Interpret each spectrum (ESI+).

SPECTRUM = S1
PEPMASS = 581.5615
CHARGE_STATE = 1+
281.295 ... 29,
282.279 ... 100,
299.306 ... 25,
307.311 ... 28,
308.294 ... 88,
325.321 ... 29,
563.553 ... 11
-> C36H73N2O3+; most likely C36H72N2O3 as [M+H]+. No structure assigned. It comes off at 30.5 min.

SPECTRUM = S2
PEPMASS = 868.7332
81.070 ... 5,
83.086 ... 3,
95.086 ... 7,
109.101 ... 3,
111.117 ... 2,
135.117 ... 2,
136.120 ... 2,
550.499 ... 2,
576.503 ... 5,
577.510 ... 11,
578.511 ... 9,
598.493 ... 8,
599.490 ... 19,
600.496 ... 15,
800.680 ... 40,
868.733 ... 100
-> Fragments with one fitting formula: 109.101 C8H13+, 95.086 C7H11+, 83.086 C6H11+, 81.070 C6H9+. It comes off at 30.6 min.

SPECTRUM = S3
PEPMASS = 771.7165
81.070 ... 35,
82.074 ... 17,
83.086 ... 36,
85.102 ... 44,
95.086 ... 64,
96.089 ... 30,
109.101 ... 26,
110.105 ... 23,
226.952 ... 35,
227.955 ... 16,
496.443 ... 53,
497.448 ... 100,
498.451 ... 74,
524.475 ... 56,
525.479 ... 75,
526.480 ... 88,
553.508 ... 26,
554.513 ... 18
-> Fragments with one fitting formula: 109.101 C8H13+, 95.086 C7H11+, 85.102 C6H13+, 83.086 C6H11+, 81.070 C6H9+. It comes off at 30.6 min.

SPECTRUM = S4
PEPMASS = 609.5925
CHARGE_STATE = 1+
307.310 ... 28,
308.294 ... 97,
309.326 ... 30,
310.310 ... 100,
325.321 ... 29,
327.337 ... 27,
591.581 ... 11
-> Ion formula C38H77N2O3+; adduct and structure open. It comes off at 30.6 min.

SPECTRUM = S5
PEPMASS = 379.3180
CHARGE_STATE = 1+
83.086 ... 2 C6H11+,
85.102 ... 15 C6H13+,
89.060 ... 40,
90.977 ... 5,
133.086 ... 17,
177.112 ... 2,
379.318 ... 100 C22H44NaO3+ precursor
-> Best ion formula, uncertain: C22H44NaO3+. Estimated probability 0.59. It comes off at 30.6 min.

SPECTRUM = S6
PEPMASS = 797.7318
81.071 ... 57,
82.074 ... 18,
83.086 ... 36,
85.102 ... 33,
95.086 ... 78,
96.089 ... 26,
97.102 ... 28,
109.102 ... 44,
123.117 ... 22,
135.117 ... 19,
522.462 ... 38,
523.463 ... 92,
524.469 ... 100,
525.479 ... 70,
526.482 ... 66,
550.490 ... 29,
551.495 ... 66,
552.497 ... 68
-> Fragments with one fitting formula: 123.117 C9H15+, 109.102 C8H13+, 97.102 C7H13+, 95.086 C7H11+, 85.102 C6H13+, 83.086 C6H11+, 81.071 C6H9+. It comes off at 30.6 min.

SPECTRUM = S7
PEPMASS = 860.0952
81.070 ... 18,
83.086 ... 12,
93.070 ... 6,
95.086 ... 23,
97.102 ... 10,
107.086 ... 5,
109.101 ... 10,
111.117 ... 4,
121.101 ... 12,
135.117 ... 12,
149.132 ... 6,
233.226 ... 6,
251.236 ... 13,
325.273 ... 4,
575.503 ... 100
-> Fragments with one fitting formula: 121.101 C9H13+, 109.101 C8H13+, 107.086 C8H11+, 97.102 C7H13+, 95.086 C7H11+, 93.070 C7H9+, 83.086 C6H11+, 81.070 C6H9+. It comes off at 30.6 min.

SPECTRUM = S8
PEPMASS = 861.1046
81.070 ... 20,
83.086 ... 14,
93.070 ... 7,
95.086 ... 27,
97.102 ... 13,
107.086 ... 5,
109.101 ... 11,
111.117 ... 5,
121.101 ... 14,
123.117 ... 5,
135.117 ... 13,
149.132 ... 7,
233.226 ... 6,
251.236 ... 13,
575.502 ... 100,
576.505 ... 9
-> Fragments with one fitting formula: 121.101 C9H13+, 109.101 C8H13+, 97.102 C7H13+, 95.086 C7H11+, 93.070 C7H9+, 83.086 C6H11+, 81.070 C6H9+. It comes off at 30.6 min.

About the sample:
Organism or sample type: Homo sapiens
MS platform: Exactive (Thermo Scientific)
Strain: HepG2
Treatment: palmitate
Extract: chloroform/methanol
Material: hepatoma cells
Project: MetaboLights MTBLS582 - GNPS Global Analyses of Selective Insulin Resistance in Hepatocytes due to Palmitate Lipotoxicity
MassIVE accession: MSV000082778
